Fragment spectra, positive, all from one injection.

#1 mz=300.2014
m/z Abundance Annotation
69.942 5
70.066 24 C4H8N+
86.097 52 C5H12N+
89.060 8
92.012 6
116.071 100 C5H10NO2+ (C8H16N4O lost)
150.010 5
157.133 31 C8H17N2O+ (C5H9N3O2 lost)
185.127 8
273.711 5
283.171 6
Interpretation: Tentative composition C13H26N5O3+. Retention 6.9 min.

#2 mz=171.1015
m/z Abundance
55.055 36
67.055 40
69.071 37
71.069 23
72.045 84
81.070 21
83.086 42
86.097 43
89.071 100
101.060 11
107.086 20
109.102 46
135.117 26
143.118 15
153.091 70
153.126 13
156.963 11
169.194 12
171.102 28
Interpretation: Precursor loses H2O to 153.091, CH2O2 + H2O to 107.086. Small ions: 109.102 C8H13+, 107.086 C8H11+, 101.060 C5H9O2+, 83.086 C6H11+, 81.070 C6H9+. Retention 7.2 min.

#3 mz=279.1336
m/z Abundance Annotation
82.110 6
107.900 6
112.923 6
147.092 100 C9H11N2+ (C5H8O4 lost)
149.023 23 C8H5O3+ (C6H14N2O lost)
160.831 7
172.032 6
Interpretation: C14H19N2O4+; most likely C14H18N2O4 as [M+H]+. No structure assigned. Retention 7.2 min.
Structure candidates for C14H18N2O4 [M+H]+, most likely first: alpha-ribazole, Cc1cc2ncn(C3OC(CO)C(O)C3O)c2cc1C: 0.50 | none of these: 0.50

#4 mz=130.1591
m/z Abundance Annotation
57.071 13 C4H9+ (C4H11N lost)
74.097 15 C4H12N+ (C4H8 lost)
84.045 8
97.008 17
113.130 3
130.159 100 C8H20N+ (precursor)
Interpretation: The ion is C8H20N+. Likely class: Organonitrogen compounds. Retention 7.2 min.

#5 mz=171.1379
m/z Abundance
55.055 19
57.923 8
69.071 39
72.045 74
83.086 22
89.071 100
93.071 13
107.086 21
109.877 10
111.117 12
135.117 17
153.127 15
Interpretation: C10H19O2+; most likely C10H18O2 as [M+H]+. No structure assigned. Retention 7.7 min.

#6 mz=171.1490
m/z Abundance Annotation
50.980 5
55.055 5 C4H7+ (C5H12N2O lost)
69.071 13 C5H9+ (C4H10N2O lost)
70.913 4
72.045 50 C3H6NO+ (C6H13N lost)
72.081 11 C4H10N+ (C5H9NO lost)
79.028 5
83.086 20 C6H11+ (C3H8N2O lost)
88.947 5
89.072 60 C3H9N2O+ (C6H10 lost)
97.065 9 C6H9O+ (C3H10N2 lost)
107.086 10 C8H11+ (CH8N2O lost)
108.100 5
117.998 5
135.117 13
171.149 100 C9H19N2O+ (precursor)
Interpretation: [M+H]+ of C9H18N2O; a weak lead is 3-Cyclohexyl-1,1-dimethylurea, CN(C)C(=O)NC1CCCCC1 or something close to it. Retention 8.0 min.
Structure candidates for C9H18N2O [M+H]+, most likely first: 3-Cyclohexyl-1,1-dimethylurea, CN(C)C(=O)NC1CCCCC1: 0.31 | none of these: 0.69

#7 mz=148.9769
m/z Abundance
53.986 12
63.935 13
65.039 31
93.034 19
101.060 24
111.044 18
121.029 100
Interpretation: No annotation. Retention 8.2 min.

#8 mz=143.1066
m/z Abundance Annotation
55.055 68 C4H7+ (C4H8O2 lost)
55.935 20
69.071 13 C5H9+ (C3H6O2 lost)
81.070 11 C6H9+ (C2H6O2 lost)
83.049 7 C5H7O+ (C3H8O lost)
83.086 64 C6H11+ (C2H4O2 lost)
97.066 9 C6H9O+ (C2H6O lost)
97.102 100 C7H13+ (CH2O2 lost)
107.086 17 C8H11+ (2 H2O lost)
120.024 19
125.060 7
125.096 21 C8H13O+ (H2O lost)
128.951 8
137.971 22
Interpretation: [M+H]+ of C8H14O2; best candidate, uncertain: gamma-Octanolactone, CCCCC1CCC(=O)O1. Likely class: Lactones. Retention 8.2 min.
Structure candidates for C8H14O2 [M+H]+, most likely first: gamma-Octanolactone, CCCCC1CCC(=O)O1: 0.50 | CCCC1CCCC(=O)O1: 0.17 | none of these: 0.33

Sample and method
Instrument: Q Exactive
Sample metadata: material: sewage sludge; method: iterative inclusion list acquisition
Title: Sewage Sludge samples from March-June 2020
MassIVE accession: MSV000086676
